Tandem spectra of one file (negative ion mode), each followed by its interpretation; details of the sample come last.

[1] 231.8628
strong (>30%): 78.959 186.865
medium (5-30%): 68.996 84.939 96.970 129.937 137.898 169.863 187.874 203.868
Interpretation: Reads as inorganic or metal-containing ion. Estimated probability 0.80. The spectrum may be mixed. Elutes at 109 s. Energy setting: 60.

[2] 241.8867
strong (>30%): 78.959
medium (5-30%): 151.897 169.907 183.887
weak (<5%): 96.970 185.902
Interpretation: Reads as inorganic or metal-containing ion. Estimated probability 0.65. Elutes at 136 s. Energy setting: 60.

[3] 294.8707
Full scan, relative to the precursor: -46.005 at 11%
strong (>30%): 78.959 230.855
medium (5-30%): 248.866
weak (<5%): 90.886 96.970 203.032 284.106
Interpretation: Reads as inorganic or metal-containing ion. Estimated probability 0.80. Elutes at 97 s. Energy setting: 60.

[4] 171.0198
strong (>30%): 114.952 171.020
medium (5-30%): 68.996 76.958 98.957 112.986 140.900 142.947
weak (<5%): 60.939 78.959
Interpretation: Ion formula C9H3N2O2-; adduct and structure open. May be an in-source fragment. Much of the strong signal is not assigned to this ion. The spectrum may be mixed. Elutes at 242 s. Energy setting: 60.

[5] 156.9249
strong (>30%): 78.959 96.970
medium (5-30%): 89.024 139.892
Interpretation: Reads as inorganic or metal-containing ion. Estimated probability 0.80. Elutes at 197 s. Energy setting: 60.

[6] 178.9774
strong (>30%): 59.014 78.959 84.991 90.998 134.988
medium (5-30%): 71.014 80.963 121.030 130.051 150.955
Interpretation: Neutral losses: CO2 to 134.988. Elutes at 117 s. Energy setting: 60.

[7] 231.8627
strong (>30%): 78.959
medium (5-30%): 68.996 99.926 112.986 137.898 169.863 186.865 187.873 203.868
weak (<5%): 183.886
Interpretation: Reads as inorganic or metal-containing ion. Estimated probability 0.80. The spectrum may be mixed. Elutes at 150 s. Energy setting: 60.

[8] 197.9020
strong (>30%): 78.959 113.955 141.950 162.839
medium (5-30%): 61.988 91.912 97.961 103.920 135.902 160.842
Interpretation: Reads as inorganic or metal-containing ion. Estimated probability 0.80. The spectrum may be mixed. Elutes at 154 s. Energy setting: 60.

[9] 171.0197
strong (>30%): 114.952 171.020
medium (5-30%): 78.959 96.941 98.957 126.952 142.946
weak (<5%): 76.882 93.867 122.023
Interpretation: Reads as inorganic or metal-containing ion. Estimated probability 0.80. The spectrum may be mixed. Elutes at 95 s. Energy setting: 60.

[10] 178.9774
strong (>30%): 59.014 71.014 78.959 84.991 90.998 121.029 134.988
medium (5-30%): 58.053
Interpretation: Neutral losses: CO2 to 134.988. Elutes at 181 s. Energy setting: 60.

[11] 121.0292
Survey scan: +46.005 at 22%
strong (>30%): 121.029 [C7H5O2- (precursor)]
medium (5-30%): 92.027 [C6H4O-•]
weak (<5%): 54.840 63.518 81.747
Interpretation: Ion C7H5O2-, likely [M-H]- of C7H6O2; structure open. This scan alone may not settle the call. Estimated probability 0.88. Elutes at 104 s. Energy setting: 60.
Ranked candidates for C7H6O2 [M-H]-: 0.35 2-Hydroxybenzaldehyde, O=Cc1ccccc1O | 0.15 3-Hydroxybenzaldehyde, O=Cc1cccc(O)c1 | 0.11 4-hydroxybenzaldehyde, O=Cc1ccc(O)cc1 | 0.39 not listed

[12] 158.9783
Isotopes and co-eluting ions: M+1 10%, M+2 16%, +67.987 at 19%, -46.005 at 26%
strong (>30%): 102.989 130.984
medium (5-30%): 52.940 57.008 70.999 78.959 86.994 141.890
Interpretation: Probably not a sample metabolite as such: magnesium adduct ion, MgC3H3O6-. This scan alone may not settle the call. Estimated probability 0.84. Elutes at 212 s. Energy setting: 60.

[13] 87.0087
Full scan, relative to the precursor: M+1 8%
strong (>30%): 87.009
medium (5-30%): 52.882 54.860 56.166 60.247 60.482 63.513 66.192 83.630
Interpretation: Ion formula probably C3H3O3-. May be an in-source fragment. Much of the strong signal is not assigned to this ion. Elutes at 232 s. Energy setting: 60.

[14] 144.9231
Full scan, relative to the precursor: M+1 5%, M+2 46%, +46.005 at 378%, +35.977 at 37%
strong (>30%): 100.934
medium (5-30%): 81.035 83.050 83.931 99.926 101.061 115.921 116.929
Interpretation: Reads as inorganic or metal-containing ion. Estimated probability 0.80. Elutes at 229 s. Energy setting: 60.

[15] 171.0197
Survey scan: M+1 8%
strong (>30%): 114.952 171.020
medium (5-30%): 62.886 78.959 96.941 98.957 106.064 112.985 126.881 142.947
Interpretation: Ion formula C9H3N2O2-; adduct and structure open. May be an in-source fragment. Much of the strong signal is not assigned to this ion. Elutes at 155 s. Energy setting: 60.

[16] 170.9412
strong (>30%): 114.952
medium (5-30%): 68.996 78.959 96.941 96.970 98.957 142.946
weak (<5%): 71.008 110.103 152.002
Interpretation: Reads as inorganic or metal-containing ion. Estimated probability 0.80. Elutes at 108 s. Energy setting: 60.

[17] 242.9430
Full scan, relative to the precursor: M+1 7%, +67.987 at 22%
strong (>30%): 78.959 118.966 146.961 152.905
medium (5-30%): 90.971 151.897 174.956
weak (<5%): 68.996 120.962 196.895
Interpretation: Reads as inorganic or metal-containing ion. Estimated probability 0.80. Elutes at 215 s. Energy setting: 60.

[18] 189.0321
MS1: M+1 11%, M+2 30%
strong (>30%): 78.959 [CClO2-] 100.953 123.045 [C7H7O2-] 132.918 153.056 [C8H9O3-] 160.893
medium (5-30%): 56.964 114.907 116.923 144.898
Interpretation: Tentatively Hydroxytyrosol, OCCc1ccc(O)c(O)c1 (C8H10O3, [M+Cl]-). Likely class: Phenols. Estimated probability 0.61. Elutes at 184 s. Energy setting: 60.
Ranked candidates for C8H10O3 [M+Cl]-: 0.61 Hydroxytyrosol, OCCc1ccc(O)c(O)c1 | 0.39 not listed

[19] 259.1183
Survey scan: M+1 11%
strong (>30%): 102.949 107.050 [C7H7O-] 109.066 [C7H9O-] 259.119 [C12H19O6- (precursor)]
medium (5-30%): 57.034 [C3H5O-] 58.959 78.959 87.045 [C4H7O2-] 146.939 161.097 [C11H13O-]
Interpretation: Ion C12H19O6-, likely [M-H]- of C12H20O6; structure open. Estimated probability 0.85. Elutes at 236 s. Energy setting: 60.

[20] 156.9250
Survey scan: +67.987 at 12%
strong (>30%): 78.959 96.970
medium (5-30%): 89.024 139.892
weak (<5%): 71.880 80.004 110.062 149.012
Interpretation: Reads as inorganic or metal-containing ion. Estimated probability 0.80. Elutes at 170 s. Energy setting: 60.

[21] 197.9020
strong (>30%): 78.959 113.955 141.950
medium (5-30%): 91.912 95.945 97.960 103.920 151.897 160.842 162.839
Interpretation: Reads as inorganic or metal-containing ion. Estimated probability 0.80. The spectrum may be mixed. Elutes at 121 s. Energy setting: 60.

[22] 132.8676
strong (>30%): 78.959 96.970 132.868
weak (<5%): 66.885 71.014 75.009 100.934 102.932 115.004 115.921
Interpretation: Unknown. Elutes at 210 s. Energy setting: 60.

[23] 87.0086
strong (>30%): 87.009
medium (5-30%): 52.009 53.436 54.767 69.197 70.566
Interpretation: Ion formula probably C3H3O3-. May be an in-source fragment. Elutes at 188 s. Energy setting: 60.

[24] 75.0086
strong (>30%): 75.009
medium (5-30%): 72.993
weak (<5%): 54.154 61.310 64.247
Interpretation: Ion formula C2H3O3-; adduct and structure open. This scan alone may not settle the call. Elutes at 189 s. Energy setting: 60.

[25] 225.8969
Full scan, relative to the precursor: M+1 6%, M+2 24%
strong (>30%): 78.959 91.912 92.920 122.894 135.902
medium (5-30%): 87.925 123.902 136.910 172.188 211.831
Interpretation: Reads as inorganic or metal-containing ion. Estimated probability 0.80. Elutes at 101 s. Energy setting: 60.

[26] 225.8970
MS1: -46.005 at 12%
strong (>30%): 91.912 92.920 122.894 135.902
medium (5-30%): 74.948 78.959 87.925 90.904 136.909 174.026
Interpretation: Reads as inorganic or metal-containing ion. Estimated probability 0.80. Elutes at 140 s. Energy setting: 60.

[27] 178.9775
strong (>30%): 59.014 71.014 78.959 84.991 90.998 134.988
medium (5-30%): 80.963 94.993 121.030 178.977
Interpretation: Neutral losses: CO2 to 134.988. Elutes at 148 s. Energy setting: 60.

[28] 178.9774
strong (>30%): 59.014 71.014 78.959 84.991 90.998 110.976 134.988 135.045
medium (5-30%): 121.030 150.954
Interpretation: Neutral losses: CO2 to 134.988. The spectrum may be mixed. Elutes at 240 s. Energy setting: 60.

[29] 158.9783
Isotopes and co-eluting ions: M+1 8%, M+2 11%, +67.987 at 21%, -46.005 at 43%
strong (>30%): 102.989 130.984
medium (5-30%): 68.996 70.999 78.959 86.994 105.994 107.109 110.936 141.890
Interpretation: Ion formula probably CH3O9-. May be an in-source fragment. Much of the strong signal is not assigned to this ion. Elutes at 171 s. Energy setting: 60.

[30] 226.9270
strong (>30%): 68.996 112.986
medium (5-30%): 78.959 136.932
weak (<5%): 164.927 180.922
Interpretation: Reads as inorganic or metal-containing ion. Estimated probability 0.80. The spectrum may be mixed. Elutes at 125 s. Energy setting: 60.

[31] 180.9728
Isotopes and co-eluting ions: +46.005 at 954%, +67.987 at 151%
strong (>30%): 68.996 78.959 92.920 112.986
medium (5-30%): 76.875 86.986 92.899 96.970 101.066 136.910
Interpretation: Reads as inorganic or metal-containing ion. Estimated probability 0.80. Elutes at 115 s. Energy setting: 60.

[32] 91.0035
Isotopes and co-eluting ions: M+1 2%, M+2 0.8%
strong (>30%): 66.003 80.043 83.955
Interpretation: Ion formula probably C2H3O4-. Much of the strong signal is not assigned to this ion. Elutes at 199 s. Energy setting: 60.

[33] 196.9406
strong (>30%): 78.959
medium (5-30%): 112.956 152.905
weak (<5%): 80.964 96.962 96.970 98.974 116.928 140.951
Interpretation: Reads as inorganic or metal-containing ion. Estimated probability 0.80. The spectrum may be mixed. Elutes at 131 s. Energy setting: 60.

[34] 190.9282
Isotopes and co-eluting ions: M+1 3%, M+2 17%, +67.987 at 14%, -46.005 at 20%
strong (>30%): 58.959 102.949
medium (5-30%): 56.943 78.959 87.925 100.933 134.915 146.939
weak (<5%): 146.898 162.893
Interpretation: Reads as inorganic or metal-containing ion. Estimated probability 0.80. Elutes at 174 s. Energy setting: 60.

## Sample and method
MS platform: Thermo Q Exactive Orbitrap
Run details: run type: standard; method: negative mode; material: salicylic acid, abscisic acid, jasmonic acid, hydroxytyrosol mix; chromatography: Reversed phase; ACQUITY UPLC BEH C18 (100 x 2.1mm,1.7um)
Data set: Untargeted metabolomics of Quercus ilex seedlings under drought and Phytophthora cinnamomi inoculation stresses
Repository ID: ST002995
